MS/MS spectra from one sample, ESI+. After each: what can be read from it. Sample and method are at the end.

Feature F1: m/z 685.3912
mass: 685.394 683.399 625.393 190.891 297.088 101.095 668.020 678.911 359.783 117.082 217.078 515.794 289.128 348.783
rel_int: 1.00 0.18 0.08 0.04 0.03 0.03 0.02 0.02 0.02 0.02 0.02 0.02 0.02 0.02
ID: Ion formula C34H62KO11+; adduct and structure open. This ion alone may not settle the call. Observed at 13.2 min.

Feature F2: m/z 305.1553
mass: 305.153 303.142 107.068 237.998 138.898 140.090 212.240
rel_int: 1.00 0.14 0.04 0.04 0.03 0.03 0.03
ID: Best ion formula, uncertain: C16H22ClN4+. This scan alone may not settle the call. Observed at 13.3 min.

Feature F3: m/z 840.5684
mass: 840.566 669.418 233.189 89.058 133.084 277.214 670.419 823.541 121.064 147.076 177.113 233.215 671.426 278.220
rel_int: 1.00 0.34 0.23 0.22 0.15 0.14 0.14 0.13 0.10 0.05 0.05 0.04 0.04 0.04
label: [C42H82NO15+ precursor] - [C16H25O+] [C4H9O2+] [C6H13O3+] [C18H29O2+] - [C42H79O15+ (loss of NH3)] [C8H9O+] - [C8H17O4+] - - -
ID: C42H82NO15+; most likely C42H78O15 as [M+NH4]+. No structure assigned. This scan alone may not settle the call. Observed at 13.3 min.
Ranked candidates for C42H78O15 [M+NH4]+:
Triton X-100.14, CC(C)(C)CC(C)(C)c1ccc(OCCOCCOCCOCCOCCOCCOCCOCCOCCOCCOCCOCCOCCOCCO)cc1 (0.09)
CCCCCCCCc1ccc(OCCOCCOCCOCCOCCOCCOCCOCCOCCOCCOCCOCCOCCOCCO)cc1 (0.09)
not listed (0.82)

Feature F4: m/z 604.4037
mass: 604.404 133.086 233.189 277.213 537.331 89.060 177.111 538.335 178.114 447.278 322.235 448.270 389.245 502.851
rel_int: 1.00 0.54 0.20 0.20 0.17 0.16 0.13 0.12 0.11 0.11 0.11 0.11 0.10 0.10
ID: Best ion formula, uncertain: C28H62NO10S+. This spectrum alone may not be enough to confirm it. Observed at 13.3 min.

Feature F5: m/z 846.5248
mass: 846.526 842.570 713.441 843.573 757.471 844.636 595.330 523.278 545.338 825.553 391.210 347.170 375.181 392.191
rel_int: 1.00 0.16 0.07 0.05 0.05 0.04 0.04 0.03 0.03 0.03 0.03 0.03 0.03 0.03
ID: Ion formula C36H80NO20+; adduct and structure open. This ion alone may not settle the call. Observed at 13.3 min.

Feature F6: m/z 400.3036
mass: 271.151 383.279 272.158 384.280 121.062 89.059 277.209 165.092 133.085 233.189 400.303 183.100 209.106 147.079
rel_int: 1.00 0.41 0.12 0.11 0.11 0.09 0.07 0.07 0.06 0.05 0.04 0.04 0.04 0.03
label: [C14H23O5+ (loss of C8H19N)] [C22H39O5+ (loss of NH3)] - - - - - - - - [C22H42NO5+ precursor] - - -
ID: [M+NH4]+ of C22H38O5; best candidate, uncertain: Triton X-45(n=4), CC(C)(C)CC(C)(C)c1ccc(OCCOCCOCCOCCO)cc1. Likely class: Benzene and substituted derivatives. This scan alone may not settle the call. Observed at 13.4 min.
Ranked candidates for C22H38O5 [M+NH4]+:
Triton X-45(n=4), CC(C)(C)CC(C)(C)c1ccc(OCCOCCOCCOCCO)cc1 (0.52)
not listed (0.48)

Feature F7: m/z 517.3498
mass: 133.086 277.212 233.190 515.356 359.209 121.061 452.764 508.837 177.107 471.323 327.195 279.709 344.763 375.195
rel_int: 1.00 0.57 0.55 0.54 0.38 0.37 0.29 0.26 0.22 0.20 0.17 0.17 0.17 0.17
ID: Best ion formula, uncertain: C28H51O8+. The selected precursor is its M+2 isotope peak. Observed at 13.4 min.

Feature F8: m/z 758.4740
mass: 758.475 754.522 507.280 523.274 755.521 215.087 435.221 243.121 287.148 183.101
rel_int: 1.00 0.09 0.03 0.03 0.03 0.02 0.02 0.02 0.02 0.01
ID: Ion formula C32H72NO18+; adduct and structure open. This ion alone may not settle the call. Observed at 13.4 min.

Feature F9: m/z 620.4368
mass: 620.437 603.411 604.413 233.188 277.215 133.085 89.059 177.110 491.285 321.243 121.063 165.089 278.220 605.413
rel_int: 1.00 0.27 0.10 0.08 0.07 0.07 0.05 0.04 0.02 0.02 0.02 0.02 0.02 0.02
label: [C32H62NO10+ precursor] [C32H59O10+ (loss of NH3)] - [C16H25O+] [C18H29O2+] [C6H13O3+] [C4H9O2+] [C8H17O4+] [C24H43O10+ (loss of C8H19N)] [C20H33O3+] [C8H9O+] [C10H13O2+] - -
ID: [M+NH4]+ of C32H58O10; best candidate, uncertain: Igepal CA, CC(C)(C)CC(C)(C)c1ccc(OCCOCCOCCOCCOCCOCCOCCOCCOCCO)cc1. Likely class: Benzene and substituted derivatives. Observed at 13.5 min.
Ranked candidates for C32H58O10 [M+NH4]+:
Igepal CA, CC(C)(C)CC(C)(C)c1ccc(OCCOCCOCCOCCOCCOCCOCCOCCOCCO)cc1 (0.60)
CCCCCCCCc1ccc(OCCOCCOCCOCCOCCOCCOCCOCCOCCO)cc1 (0.13)
not listed (0.27)

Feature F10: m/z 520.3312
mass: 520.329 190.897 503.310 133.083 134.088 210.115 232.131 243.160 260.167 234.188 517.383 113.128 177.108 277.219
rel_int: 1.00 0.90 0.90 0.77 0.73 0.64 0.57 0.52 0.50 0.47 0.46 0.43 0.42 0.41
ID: Best ion formula, uncertain: C22H50NO12+. This scan alone may not settle the call. Some main peaks are unassigned, so the spectrum may be mixed. Observed at 13.5 min.

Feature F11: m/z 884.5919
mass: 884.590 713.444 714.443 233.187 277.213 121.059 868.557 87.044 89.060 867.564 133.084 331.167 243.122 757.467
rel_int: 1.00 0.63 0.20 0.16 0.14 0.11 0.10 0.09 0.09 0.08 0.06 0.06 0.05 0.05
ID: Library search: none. No formula scored well. Mass differences fit NH3 to 867.564. Low-mass fragments fit 89.060 C4H9O2+, 87.044 C4H7O2+. Observed at 13.5 min.

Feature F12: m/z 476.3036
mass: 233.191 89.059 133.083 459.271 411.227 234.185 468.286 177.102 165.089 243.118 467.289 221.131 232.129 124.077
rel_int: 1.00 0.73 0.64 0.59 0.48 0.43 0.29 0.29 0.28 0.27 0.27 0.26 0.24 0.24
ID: Best ion formula, uncertain: C20H46NO11+. This scan alone may not settle the call. Observed at 13.5 min.

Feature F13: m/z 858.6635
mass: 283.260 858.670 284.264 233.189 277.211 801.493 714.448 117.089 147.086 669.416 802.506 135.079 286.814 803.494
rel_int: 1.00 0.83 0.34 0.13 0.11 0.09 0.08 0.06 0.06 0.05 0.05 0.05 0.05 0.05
label: [C18H35O2+] [C48H92NO11+ precursor] - [C16H25O+] - - - - - - - [C9H11O+] - -
ID: [M+NH4]+ of C48H88O11; a weak lead is CCCCCCCCCCCCCCCC(=O)OCCOCCOCCOCCOCCOCCOCCOCCOCCOc1ccc(CCCCCCCC)cc1 or something close to it. Likely class: Benzene and substituted derivatives. This scan alone may not settle the call. Observed at 13.5 min.
Ranked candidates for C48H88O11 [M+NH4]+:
CCCCCCCCCCCCCCCC(=O)OCCOCCOCCOCCOCCOCCOCCOCCOCCOc1ccc(CCCCCCCC)cc1 (0.38)
CCCCCCCCCCCCCCCC(=O)OCCOCCOCCOCCOCCOCCOCCOCCOCCOc1ccc(C(C)(C)CC(C)(C)C)cc1 (in silico) (0.03)
not listed (0.59)

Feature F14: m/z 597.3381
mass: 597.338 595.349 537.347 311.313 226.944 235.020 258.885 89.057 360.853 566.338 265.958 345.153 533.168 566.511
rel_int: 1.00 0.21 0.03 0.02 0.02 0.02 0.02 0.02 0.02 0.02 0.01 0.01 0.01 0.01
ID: Ion formula C30H54KO9+; adduct and structure open. This ion alone may not settle the call. Observed at 13.5 min.

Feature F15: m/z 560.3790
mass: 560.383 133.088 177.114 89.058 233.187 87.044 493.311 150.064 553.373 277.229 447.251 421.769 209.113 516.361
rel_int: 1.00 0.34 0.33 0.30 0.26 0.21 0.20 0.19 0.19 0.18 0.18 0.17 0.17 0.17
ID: Best ion formula, uncertain: C29H54NO9+. This spectrum alone may not be enough to confirm it. Observed at 13.5 min.

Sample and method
Species: Citrus sinensis
Instrument: maXis 4G
Study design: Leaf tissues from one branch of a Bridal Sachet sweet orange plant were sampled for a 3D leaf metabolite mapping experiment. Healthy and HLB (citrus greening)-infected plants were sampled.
Extract: ethanol (100%)
Material: leaf
Study: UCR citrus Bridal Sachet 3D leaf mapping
